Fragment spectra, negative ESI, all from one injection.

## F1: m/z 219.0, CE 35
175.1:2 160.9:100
Best ion formula, uncertain: C8H5Cl2O3-. A better scan would help confirm this. RT 1340 s.

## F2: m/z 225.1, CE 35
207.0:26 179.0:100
Best ion formula, uncertain: C7H13O8-. RT 1340 s.

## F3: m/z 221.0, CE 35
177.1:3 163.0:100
Composition C8H5Cl2O3-; not identified further. What was isolated is the M+2 isotope of that ion. RT 1340 s.

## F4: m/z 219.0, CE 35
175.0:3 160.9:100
Best ion formula, uncertain: C8H5Cl2O3-. A better scan would help confirm this. RT 1342 s.

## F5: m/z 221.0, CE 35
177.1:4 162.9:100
Composition C8H5Cl2O3-; not identified further. What was isolated is the M+2 isotope of that ion. RT 1342 s.

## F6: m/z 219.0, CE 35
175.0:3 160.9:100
Composition C8H5Cl2O3-; not identified further. A better scan would help confirm this. RT 1343 s.

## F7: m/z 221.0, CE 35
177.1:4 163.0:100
Composition C8H5Cl2O3-; not identified further. What was isolated is the M+2 isotope of that ion. RT 1344 s.

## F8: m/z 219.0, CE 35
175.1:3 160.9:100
Composition C8H5Cl2O3-; not identified further. A better scan would help confirm this. RT 1345 s.

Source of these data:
Listed for the study as a whole: Jatropha curcas, blank sample
MS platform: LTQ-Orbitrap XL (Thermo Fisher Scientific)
Sample: tissue: fruit; isolate: KDRI2022_SE15_JC0004; dev stage: stage 4
Study: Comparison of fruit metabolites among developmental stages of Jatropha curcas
